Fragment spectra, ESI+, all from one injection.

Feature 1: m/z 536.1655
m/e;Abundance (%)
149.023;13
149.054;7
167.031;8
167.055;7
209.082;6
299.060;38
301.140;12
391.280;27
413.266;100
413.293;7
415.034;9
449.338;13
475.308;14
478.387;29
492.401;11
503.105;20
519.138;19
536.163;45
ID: Reads as siloxane background ion. A better scan would help confirm this. RT = 416 s

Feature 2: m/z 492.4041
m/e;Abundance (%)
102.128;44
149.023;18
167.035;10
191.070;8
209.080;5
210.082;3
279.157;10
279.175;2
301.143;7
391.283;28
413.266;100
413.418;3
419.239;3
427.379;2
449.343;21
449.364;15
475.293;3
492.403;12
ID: Best ion formula, uncertain: C30H54NO4+. A better scan would help confirm this. Much of the strong signal is not assigned to this ion. RT = 348 s

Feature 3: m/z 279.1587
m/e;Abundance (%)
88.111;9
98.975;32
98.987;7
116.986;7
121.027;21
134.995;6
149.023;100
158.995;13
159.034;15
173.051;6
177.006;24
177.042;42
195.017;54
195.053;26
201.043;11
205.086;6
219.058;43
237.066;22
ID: Ion C16H23O4+, likely [M+H]+ of C16H22O4; structure open. Much of the strong signal is not assigned to this ion. RT = 346 s

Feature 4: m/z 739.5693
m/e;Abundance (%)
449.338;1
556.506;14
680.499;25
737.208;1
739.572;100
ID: Ion C40H81N2NaO6P+, likely [M+Na]+ of C40H81N2O6P; structure open. Class: Sphingolipids. RT = 392 s.
Fragment ions: 680.499: C37H72NNaO6P+; 739.572: C40H81N2NaO6P+ (precursor)

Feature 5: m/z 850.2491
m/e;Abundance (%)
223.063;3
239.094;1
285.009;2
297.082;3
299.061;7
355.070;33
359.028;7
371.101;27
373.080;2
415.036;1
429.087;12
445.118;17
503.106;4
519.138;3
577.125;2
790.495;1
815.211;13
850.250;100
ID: Reads as siloxane background ion. RT = 368 s

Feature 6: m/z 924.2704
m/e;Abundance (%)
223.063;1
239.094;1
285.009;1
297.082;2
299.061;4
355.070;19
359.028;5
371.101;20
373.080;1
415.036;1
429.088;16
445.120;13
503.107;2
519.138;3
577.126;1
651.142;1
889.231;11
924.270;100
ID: Reads as siloxane background ion. RT = 414 s

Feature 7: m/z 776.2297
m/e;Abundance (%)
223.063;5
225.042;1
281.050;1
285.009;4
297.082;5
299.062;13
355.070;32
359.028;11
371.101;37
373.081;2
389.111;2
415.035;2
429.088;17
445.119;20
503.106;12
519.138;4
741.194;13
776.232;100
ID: Reads as siloxane background ion. RT = 338 s

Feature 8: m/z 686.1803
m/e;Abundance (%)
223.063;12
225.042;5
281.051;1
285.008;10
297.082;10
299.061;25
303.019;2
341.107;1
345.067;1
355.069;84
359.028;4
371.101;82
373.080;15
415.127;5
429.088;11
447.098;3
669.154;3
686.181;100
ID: Reads as siloxane background ion. RT = 367 s

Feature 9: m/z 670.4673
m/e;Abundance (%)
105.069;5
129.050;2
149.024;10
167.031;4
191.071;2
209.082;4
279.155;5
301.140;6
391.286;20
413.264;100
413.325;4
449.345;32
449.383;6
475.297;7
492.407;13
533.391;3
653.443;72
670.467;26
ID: Mass differences fit NH3 to 653.443. RT = 349 s

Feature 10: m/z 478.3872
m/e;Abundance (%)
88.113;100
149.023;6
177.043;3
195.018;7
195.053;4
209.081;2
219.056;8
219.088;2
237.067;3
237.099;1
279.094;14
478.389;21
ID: Best ion formula, uncertain: C29H52NO4+. A better scan would help confirm this. RT = 346 s.
Fragment ions: 88.113: C5H14N+; 149.023: C8H5O3+; 478.389: C29H52NO4+ (precursor)

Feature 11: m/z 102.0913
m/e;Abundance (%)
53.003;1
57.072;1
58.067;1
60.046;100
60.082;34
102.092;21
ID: Best ion formula, uncertain: C5H12NO+. Much of the strong signal is not assigned to this ion. RT = 363 s

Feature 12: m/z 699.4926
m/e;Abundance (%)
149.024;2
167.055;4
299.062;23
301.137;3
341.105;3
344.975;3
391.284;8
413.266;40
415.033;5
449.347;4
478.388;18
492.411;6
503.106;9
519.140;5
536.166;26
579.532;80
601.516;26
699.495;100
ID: Tentatively the lipid PA 34:0 (C37H73O8P, [M+Na]+). RT = 417 s.
Fragment ions: 391.284: C22H40NaO4+; 413.266: C19H42O7P+; 579.532: C35H72NaO4+; 601.516: C37H70NaO4+; 699.495: C37H73NaO8P+ (precursor)

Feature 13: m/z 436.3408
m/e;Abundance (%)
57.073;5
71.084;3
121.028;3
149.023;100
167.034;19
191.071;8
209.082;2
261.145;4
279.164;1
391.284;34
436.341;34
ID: Ion C26H46NO4+, likely [M+NH4]+ of C26H42O4; structure open. Class: Benzene and substituted derivatives. A better scan would help confirm this. RT = 391 s.
Fragment ions: 149.023: C8H5O3+; 167.034: C8H7O4+; 191.071: C11H11O3+; 391.284: C24H39O4+; 436.341: C26H46NO4+ (precursor)

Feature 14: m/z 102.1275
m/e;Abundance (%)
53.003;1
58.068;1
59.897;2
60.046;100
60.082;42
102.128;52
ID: Best ion formula, uncertain: C6H16N+. Much of the strong signal is not assigned to this ion. RT = 345 s

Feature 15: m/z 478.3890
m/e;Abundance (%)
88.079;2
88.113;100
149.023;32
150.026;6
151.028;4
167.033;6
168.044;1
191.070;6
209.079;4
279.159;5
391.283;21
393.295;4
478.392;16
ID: Best ion formula, uncertain: C29H52NO4+. RT = 405 s.
Fragment ions: 88.113: C5H14N+; 149.023: C8H5O3+; 167.033: C8H7O4+; 191.070: C11H11O3+; 279.159: C16H23O4+; 391.283: C24H39O4+; 478.392: C29H52NO4+ (precursor)

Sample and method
Sample metadata: run type: pooled QC
Dataset: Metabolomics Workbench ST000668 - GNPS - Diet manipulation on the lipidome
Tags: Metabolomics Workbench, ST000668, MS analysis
